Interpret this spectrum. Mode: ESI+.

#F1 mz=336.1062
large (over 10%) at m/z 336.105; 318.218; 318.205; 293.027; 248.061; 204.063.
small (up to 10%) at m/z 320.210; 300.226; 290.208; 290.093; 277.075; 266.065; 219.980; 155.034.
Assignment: Precursor loses C5H8O4 to 204.063. No confident formula. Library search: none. Elutes at 994 s.

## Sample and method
Species: Aspergillus sydowii
Acquired on: TripleTOF 5600
Study design: Aspergillus sydowii was grown at optimal (1 M) and saturated (5.13 M) NaCl to study the metabolome under hypersaline stress. Culture supernatants were compared with their matching salt media controls without the fungus.
Method: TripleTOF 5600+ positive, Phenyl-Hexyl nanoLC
Time: 4 days
Treatment: 1 M NaCl (optimal)
Material: culture supernatant
Strain: EXF-12860
Project: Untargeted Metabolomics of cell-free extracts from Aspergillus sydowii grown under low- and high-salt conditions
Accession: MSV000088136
